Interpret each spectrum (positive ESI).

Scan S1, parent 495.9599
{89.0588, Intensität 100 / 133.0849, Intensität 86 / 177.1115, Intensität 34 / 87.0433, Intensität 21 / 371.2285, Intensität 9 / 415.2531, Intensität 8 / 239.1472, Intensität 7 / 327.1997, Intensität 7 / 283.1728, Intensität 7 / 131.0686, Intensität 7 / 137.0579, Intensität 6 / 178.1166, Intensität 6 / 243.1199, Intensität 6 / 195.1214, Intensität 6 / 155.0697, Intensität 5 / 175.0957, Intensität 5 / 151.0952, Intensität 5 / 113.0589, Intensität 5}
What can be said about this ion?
Fragments with one fitting formula: 89.0588 C4H9O2+, 87.0433 C4H7O2+. Formula: undetermined. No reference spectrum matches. Retention 221 s.

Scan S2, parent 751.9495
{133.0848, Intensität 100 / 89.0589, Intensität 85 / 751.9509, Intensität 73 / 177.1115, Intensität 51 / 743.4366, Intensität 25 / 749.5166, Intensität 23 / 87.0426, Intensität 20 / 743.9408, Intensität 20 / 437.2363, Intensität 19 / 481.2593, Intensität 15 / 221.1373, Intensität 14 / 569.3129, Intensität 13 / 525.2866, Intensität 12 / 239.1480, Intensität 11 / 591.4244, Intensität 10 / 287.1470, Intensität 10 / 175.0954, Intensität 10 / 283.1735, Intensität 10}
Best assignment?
Fragments with one fitting formula: 89.0589 C4H9O2+, 87.0426 C4H7O2+. Formula: undetermined. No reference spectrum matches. Retention 222 s.

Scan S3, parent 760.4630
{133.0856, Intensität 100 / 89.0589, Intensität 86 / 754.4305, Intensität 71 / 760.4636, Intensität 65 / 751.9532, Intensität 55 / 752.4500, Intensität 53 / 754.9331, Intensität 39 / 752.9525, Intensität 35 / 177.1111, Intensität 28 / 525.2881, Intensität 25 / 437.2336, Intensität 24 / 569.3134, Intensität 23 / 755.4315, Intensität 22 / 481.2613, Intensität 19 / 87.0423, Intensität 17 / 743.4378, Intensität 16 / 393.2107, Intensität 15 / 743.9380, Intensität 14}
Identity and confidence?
Neutral losses: NH3 to 743.4378. Fragments with one fitting formula: 89.0589 C4H9O2+, 87.0423 C4H7O2+. Formula: undetermined. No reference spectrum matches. Retention 222 s.

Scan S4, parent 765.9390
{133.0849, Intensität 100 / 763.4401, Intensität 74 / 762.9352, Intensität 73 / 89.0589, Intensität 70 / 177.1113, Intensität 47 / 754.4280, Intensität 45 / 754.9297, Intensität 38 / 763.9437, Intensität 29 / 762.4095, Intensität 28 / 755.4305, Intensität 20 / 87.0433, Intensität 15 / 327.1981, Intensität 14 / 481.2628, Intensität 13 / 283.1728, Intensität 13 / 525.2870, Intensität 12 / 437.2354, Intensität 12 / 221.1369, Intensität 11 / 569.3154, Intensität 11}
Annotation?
Fragments with one fitting formula: 89.0589 C4H9O2+, 87.0433 C4H7O2+. Formula: undetermined. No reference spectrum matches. Retention 222 s.

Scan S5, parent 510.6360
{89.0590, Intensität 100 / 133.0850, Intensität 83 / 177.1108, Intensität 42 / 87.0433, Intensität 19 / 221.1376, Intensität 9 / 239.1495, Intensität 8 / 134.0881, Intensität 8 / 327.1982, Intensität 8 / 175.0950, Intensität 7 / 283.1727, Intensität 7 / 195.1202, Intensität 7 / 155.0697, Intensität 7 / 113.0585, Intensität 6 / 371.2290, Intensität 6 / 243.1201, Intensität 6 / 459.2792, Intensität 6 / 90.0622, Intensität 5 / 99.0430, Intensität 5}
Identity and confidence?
Fragments with one fitting formula: 89.0590 C4H9O2+, 87.0433 C4H7O2+. Formula: undetermined. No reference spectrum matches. Retention 223 s.

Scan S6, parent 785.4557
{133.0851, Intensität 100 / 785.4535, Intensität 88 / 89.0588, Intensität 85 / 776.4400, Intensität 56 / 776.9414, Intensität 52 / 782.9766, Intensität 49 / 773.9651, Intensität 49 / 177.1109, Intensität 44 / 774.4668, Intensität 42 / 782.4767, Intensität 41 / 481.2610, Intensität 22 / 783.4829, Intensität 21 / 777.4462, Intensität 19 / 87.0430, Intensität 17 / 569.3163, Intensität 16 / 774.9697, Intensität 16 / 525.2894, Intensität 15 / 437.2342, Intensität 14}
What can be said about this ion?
Fragments with one fitting formula: 89.0588 C4H9O2+, 87.0430 C4H7O2+. Formula: undetermined. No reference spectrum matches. Retention 223 s.

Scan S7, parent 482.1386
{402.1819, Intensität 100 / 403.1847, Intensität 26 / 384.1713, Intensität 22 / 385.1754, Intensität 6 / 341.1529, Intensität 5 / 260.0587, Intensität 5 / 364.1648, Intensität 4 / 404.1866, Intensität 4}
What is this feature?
Likely formula C21H24FN3O7S ([M+H]+, ion C21H25FN3O7S+). Class: Quinolines and derivatives. Retention 224 s.
Annotated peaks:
364.1648 = C18H23FN3O4+
384.1713 = C21H23FN3O3+ (loss of H2O4S)
402.1819 = C21H25FN3O4+ (loss of SO3)
Structure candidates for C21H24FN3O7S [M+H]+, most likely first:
COc1c(N2CC3CCCN(S(=O)(=O)O)C3C2)c(F)cc2c(=O)c(C(=O)O)cn(C3CC3)c12, p=0.50
COc1c(N2CC3CCCNC3C2)c(F)cc2c(=O)c(C(=O)OS(=O)(=O)O)cn(C3CC3)c12, p=0.17
none of these, p=0.33

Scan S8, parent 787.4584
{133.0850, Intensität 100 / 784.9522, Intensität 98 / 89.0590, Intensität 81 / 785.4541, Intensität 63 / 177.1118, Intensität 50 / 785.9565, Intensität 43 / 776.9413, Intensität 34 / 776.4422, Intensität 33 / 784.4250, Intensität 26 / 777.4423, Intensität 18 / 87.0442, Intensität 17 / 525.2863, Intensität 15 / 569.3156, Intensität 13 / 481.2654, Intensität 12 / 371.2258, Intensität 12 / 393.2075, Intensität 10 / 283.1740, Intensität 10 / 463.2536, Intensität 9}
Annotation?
Fragments with one fitting formula: 89.0590 C4H9O2+, 87.0442 C4H7O2+. Formula: undetermined. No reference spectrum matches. Retention 224 s.

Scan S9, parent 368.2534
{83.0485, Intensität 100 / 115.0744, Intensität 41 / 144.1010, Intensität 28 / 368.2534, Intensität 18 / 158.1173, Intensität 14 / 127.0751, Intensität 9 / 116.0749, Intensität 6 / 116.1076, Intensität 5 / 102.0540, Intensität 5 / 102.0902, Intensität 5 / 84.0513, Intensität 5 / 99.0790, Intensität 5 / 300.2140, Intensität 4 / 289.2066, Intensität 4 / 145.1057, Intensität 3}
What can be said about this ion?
Fragments with one fitting formula: 116.1076 C6H14NO+, 102.0540 C4H8NO2+. Formula candidates: C19H34N3O4+, score 0.35. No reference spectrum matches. Retention 225 s.

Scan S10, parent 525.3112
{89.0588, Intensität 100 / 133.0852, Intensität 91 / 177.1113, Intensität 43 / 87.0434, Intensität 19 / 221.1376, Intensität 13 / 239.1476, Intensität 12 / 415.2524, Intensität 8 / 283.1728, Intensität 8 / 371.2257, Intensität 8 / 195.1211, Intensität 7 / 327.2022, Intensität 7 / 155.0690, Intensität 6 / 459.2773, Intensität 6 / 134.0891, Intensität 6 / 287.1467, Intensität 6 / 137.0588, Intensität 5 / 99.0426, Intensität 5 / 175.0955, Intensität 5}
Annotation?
Fragments with one fitting formula: 89.0588 C4H9O2+, 87.0434 C4H7O2+. Formula: undetermined. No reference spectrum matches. Retention 225 s.

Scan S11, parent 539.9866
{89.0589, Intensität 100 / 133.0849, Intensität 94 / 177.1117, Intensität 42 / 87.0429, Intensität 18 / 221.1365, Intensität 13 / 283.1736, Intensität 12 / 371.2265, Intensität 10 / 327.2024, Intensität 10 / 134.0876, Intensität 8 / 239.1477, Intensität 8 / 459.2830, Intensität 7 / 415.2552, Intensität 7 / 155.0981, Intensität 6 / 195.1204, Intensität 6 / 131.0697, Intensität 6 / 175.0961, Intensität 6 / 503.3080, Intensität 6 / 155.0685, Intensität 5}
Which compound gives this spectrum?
Fragments with one fitting formula: 89.0589 C4H9O2+, 87.0429 C4H7O2+. Formula: undetermined. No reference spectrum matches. Retention 226 s.

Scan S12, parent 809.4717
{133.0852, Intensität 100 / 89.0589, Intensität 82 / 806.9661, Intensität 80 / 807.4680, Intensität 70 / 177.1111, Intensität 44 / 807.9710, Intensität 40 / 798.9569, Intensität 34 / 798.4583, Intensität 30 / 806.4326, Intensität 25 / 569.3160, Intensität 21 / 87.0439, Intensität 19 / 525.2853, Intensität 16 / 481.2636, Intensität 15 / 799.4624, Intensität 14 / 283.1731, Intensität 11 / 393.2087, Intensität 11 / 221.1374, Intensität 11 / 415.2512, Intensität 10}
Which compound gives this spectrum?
Fragments with one fitting formula: 89.0589 C4H9O2+, 87.0439 C4H7O2+. Formula: undetermined. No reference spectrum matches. Retention 226 s.

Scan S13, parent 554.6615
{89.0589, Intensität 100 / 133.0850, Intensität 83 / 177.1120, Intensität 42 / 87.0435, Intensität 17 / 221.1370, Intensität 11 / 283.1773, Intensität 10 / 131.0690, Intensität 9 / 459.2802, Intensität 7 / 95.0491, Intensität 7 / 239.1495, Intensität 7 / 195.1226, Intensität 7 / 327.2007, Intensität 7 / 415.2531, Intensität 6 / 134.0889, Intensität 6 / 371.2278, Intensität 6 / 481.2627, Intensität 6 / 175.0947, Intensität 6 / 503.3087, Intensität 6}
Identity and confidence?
Fragments with one fitting formula: 89.0589 C4H9O2+, 87.0435 C4H7O2+. Formula: undetermined. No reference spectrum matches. Retention 226 s.

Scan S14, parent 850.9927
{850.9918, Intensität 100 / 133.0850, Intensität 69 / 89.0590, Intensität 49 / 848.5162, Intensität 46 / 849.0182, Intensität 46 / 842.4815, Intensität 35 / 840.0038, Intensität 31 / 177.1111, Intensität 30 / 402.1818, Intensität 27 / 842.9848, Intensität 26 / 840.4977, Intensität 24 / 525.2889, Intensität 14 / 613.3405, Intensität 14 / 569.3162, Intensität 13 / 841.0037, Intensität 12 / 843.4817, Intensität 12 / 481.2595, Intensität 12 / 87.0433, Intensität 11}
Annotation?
Fragments with one fitting formula: 89.0590 C4H9O2+, 87.0433 C4H7O2+. Formula: undetermined. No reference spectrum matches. Retention 227 s.

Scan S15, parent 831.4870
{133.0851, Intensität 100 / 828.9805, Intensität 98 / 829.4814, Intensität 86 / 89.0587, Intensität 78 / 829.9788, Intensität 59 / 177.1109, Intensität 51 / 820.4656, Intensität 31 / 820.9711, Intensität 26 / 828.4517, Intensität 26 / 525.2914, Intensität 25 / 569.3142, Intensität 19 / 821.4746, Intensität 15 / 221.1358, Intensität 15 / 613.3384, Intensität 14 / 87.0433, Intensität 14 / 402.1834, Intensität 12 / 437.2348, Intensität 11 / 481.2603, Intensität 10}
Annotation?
Fragments with one fitting formula: 89.0587 C4H9O2+, 87.0433 C4H7O2+. Formula: undetermined. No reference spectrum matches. Retention 227 s.

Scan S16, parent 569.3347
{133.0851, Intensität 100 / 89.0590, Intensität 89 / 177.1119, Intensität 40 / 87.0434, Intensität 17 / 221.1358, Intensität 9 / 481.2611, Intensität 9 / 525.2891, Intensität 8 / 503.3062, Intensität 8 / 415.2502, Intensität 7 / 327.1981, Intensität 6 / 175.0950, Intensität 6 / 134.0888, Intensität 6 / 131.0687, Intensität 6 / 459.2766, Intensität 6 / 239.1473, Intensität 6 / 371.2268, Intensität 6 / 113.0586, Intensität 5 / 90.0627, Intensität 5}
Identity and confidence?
Fragments with one fitting formula: 89.0590 C4H9O2+, 87.0434 C4H7O2+. Formula: undetermined. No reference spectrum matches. Retention 227 s.

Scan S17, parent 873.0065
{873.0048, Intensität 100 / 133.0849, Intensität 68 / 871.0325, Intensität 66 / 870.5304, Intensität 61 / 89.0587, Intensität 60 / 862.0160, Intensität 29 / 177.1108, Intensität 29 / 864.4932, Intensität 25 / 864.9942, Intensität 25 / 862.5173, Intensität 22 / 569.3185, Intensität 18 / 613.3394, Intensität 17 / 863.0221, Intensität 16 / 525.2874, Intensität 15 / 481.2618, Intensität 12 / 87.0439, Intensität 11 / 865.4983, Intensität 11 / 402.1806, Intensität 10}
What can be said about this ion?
Fragments with one fitting formula: 89.0587 C4H9O2+, 87.0439 C4H7O2+. Formula: undetermined. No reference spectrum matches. Retention 228 s.

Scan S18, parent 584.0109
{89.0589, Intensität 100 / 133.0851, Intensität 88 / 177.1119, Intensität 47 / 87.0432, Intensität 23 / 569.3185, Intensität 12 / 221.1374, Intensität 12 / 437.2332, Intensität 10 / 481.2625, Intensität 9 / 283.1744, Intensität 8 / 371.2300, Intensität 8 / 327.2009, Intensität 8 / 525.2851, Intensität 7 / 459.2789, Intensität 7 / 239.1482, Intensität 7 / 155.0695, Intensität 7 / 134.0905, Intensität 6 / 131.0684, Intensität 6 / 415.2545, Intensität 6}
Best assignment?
Fragments with one fitting formula: 89.0589 C4H9O2+, 87.0432 C4H7O2+. Formula: undetermined. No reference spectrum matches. Retention 228 s.

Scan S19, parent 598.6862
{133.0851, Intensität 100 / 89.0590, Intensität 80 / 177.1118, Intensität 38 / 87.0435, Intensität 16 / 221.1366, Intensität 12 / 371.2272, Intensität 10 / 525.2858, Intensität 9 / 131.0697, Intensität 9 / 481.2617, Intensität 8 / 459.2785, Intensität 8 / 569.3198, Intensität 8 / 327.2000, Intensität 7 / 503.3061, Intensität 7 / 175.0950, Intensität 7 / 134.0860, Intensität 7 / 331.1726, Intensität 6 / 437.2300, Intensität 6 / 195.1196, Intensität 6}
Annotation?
Fragments with one fitting formula: 89.0590 C4H9O2+, 87.0435 C4H7O2+. Formula: undetermined. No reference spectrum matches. Retention 230 s.

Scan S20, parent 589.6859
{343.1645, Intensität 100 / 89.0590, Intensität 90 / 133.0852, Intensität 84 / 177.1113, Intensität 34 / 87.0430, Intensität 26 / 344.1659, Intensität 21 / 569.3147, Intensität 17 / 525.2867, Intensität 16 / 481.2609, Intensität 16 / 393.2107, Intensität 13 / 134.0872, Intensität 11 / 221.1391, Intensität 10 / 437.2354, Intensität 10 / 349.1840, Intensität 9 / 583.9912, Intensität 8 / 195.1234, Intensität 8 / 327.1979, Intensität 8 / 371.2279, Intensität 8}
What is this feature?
Fragments with one fitting formula: 89.0590 C4H9O2+, 87.0430 C4H7O2+. Formula: undetermined. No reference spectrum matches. Retention 230 s.

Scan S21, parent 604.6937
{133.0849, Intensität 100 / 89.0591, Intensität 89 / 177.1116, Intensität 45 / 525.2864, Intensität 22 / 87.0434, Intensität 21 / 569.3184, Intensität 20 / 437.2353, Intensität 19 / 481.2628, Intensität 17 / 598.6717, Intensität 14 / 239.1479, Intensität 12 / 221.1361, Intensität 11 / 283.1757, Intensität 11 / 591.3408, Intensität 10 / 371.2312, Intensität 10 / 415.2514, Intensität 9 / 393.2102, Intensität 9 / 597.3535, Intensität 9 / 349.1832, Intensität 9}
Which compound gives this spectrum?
Fragments with one fitting formula: 89.0591 C4H9O2+, 87.0434 C4H7O2+. Formula: undetermined. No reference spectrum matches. Retention 231 s.

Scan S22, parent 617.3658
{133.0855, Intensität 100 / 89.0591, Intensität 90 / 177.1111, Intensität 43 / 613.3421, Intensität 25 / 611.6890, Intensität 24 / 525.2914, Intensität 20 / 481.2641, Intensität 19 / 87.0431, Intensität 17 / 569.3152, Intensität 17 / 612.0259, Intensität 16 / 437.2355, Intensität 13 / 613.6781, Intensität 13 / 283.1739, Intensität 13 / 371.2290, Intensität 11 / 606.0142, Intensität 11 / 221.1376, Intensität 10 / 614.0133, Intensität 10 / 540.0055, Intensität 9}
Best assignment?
Best ion formula, uncertain: C28H57O14+. Another ion of the same compound would help confirm this. Retention 231 s.
Annotated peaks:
87.0431 = C4H7O2+
89.0591 = C4H9O2+
133.0855 = C6H13O3+
177.1111 = C8H17O4+
221.1376 = C10H21O5+
283.1739 = C12H27O7+
371.2290 = C16H35O9+
569.3152 = C26H49O13+ (loss of C2H8O)

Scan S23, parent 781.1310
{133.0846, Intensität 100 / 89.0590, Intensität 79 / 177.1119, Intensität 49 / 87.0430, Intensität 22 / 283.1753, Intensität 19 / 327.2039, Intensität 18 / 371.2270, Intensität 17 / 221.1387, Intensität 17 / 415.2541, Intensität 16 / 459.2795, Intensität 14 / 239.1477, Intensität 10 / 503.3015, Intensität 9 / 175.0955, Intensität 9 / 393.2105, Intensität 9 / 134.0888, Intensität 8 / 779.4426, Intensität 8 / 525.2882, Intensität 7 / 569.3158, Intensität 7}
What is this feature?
Fragments with one fitting formula: 89.0590 C4H9O2+, 87.0430 C4H7O2+. Formula: undetermined. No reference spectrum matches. Retention 232 s.

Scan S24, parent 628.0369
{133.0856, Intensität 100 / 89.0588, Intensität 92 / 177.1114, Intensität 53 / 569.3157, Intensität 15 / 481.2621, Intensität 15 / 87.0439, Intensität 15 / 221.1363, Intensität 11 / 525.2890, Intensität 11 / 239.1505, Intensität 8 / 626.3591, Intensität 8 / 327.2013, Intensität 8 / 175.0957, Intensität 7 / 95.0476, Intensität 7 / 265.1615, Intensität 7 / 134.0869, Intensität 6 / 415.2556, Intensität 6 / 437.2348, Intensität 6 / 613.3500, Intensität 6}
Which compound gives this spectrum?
Fragments with one fitting formula: 89.0588 C4H9O2+, 87.0439 C4H7O2+. Formula: undetermined. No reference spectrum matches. Retention 232 s.

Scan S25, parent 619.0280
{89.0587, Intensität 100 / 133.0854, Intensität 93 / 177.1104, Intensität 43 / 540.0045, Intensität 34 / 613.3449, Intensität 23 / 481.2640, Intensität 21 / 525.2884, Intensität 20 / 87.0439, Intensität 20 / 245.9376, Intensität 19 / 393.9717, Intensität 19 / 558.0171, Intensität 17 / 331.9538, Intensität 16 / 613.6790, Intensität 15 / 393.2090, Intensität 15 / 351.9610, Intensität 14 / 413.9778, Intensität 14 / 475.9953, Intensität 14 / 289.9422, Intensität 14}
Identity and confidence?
Fragments with one fitting formula: 89.0587 C4H9O2+, 87.0439 C4H7O2+. Formula: undetermined. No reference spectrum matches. Retention 232 s.

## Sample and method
Species: Homo sapiens
MS platform: maXis
Study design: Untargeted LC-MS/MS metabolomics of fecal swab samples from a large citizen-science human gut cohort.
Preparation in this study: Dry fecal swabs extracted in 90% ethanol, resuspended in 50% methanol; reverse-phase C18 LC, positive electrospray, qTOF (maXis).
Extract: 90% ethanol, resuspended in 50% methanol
Material: feces
Clinical group: unhealthy (not otherwise specified)
Project: AmericanGut3K dataset
